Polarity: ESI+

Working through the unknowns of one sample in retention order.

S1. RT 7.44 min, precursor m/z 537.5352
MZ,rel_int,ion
537.539,39,C34H69N2O2+ (precursor)
535.483,3,
535.328,2,
525.838,1,
525.146,1,
523.354,1,
512.897,2,
477.358,2,
411.199,1,
395.010,1,
374.123,2,
355.070,3,
321.155,2,
311.313,1,
310.312,9,C20H40NO+
309.140,1,
301.890,1,
300.310,10,
299.305,85,C18H39N2O+
299.261,3,
284.976,1,
283.284,14,
282.281,100,C18H36NO+
281.297,30,
279.120,3,
271.277,5,
257.897,2,
253.105,3,
252.965,2,
249.187,2,
206.873,2,
164.078,3,
163.071,3,
151.077,3,
109.103,2,
85.101,2,
Assignment: Tentatively N-[2-(hexadecanoylamino)ethyl]hexadecanamide, CCCCCCCCCCCCCCCC(=O)NCCNC(=O)CCCCCCCCCCCCCCC or a related isomer (C34H68N2O2, [M+H]+). Class: Fatty Acyls. A better scan would help confirm this. (p = 0.63).
Structure candidates for C34H68N2O2 [M+H]+, most likely first: N-[2-(hexadecanoylamino)ethyl]hexadecanamide, CCCCCCCCCCCCCCCC(=O)NCCNC(=O)CCCCCCCCCCCCCCC, p=63% | other, p=37%

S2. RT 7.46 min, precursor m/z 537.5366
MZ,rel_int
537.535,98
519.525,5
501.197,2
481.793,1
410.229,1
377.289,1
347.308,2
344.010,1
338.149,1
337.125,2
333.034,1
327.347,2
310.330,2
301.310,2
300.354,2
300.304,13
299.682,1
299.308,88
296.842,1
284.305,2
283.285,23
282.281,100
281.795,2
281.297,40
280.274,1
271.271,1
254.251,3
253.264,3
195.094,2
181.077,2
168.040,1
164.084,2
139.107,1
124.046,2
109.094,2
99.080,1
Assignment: The ion is C34H69N2O2+. A better scan would help confirm this.

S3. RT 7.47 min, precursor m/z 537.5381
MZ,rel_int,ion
537.538,66,C34H69N2O2+ (precursor)
535.225,1,
534.906,1,
534.359,1,
519.532,3,
503.420,1,
427.080,1,
379.302,1,
364.181,2,
325.292,1,
322.210,2,
310.318,2,
301.312,4,
300.307,15,
299.305,91,C18H39N2O+
285.315,1,
284.290,3,
283.286,18,
283.249,1,
282.280,100,C18H36NO+
281.338,1,
281.295,33,C18H37N2+
281.237,1,
281.141,2,
281.082,2,
271.276,2,
271.246,1,
254.265,1,
254.254,1,
165.087,2,
162.909,2,
149.054,1,
147.081,1,
123.083,2,
93.028,2,
85.110,2,
Assignment: Tentatively N-[2-(hexadecanoylamino)ethyl]hexadecanamide, CCCCCCCCCCCCCCCC(=O)NCCNC(=O)CCCCCCCCCCCCCCC or a related isomer (C34H68N2O2, [M+H]+). Class: Fatty Acyls. (p = 0.66).
Structure candidates for C34H68N2O2 [M+H]+, most likely first: N-[2-(hexadecanoylamino)ethyl]hexadecanamide, CCCCCCCCCCCCCCCC(=O)NCCNC(=O)CCCCCCCCCCCCCCC, p=66% | other, p=34%

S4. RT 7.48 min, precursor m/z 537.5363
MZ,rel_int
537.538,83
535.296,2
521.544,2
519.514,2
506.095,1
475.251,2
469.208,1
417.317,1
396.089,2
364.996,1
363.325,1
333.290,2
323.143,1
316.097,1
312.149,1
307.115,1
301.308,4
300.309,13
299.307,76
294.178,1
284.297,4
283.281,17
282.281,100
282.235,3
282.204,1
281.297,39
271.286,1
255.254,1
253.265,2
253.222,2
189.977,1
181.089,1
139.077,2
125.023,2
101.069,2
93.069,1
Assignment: The ion is C34H69N2O2+. A better scan would help confirm this.

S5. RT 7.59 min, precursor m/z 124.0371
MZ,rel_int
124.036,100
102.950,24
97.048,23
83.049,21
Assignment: Ion formula probably C4H7NNaO2+. A better scan would help confirm this.

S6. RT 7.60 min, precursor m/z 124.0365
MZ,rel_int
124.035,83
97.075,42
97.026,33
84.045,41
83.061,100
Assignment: Ion formula probably C4H7NNaO2+. A better scan would help confirm this.

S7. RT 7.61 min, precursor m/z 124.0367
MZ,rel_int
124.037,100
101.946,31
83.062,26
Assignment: Ion formula probably C4H7NNaO2+. A better scan would help confirm this.

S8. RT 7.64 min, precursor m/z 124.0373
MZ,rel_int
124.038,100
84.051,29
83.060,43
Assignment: Ion formula probably C4H7NNaO2+. A better scan would help confirm this.

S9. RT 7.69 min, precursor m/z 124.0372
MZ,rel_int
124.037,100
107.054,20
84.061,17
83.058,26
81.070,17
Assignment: Ion formula probably C4H7NNaO2+. A better scan would help confirm this.

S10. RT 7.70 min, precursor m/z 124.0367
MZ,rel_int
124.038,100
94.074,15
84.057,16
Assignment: Ion formula probably C4H7NNaO2+. A better scan would help confirm this.

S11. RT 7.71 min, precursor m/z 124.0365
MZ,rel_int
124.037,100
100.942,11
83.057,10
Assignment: Ion formula probably C4H7NNaO2+. A better scan would help confirm this.

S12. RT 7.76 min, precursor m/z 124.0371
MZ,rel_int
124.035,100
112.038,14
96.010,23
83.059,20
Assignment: Ion formula probably C4H7NNaO2+. A better scan would help confirm this.

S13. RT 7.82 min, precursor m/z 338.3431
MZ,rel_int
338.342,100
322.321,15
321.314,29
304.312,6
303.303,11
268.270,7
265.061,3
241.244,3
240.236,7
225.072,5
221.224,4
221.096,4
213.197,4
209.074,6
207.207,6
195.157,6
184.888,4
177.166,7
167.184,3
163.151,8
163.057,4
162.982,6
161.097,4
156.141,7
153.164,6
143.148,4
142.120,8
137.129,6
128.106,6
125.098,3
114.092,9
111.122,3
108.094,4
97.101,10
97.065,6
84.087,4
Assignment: C22H44NO+; most likely C22H43NO as [M+H]+. No structure assigned.

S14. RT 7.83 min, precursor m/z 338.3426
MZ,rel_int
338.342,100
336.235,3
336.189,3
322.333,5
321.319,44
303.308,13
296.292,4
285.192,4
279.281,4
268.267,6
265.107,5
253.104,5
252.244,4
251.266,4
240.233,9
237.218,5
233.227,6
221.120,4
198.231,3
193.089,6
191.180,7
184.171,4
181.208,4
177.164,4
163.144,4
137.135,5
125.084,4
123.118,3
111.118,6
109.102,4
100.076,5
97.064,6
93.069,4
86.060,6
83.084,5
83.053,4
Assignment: The ion is C22H44NO+.

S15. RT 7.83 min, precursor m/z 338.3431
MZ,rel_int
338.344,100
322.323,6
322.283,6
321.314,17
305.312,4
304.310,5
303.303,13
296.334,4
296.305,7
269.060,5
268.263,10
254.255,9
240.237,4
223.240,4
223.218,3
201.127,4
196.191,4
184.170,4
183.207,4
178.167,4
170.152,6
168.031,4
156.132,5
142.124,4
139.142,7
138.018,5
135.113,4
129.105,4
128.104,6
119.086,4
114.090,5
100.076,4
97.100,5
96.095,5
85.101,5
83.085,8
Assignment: Tentatively the lipid FA 22:1 amide (C22H43NO, [M+H]+).

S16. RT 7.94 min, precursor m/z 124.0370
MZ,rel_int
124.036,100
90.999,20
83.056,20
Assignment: Ion formula probably C4H7NNaO2+. A better scan would help confirm this.
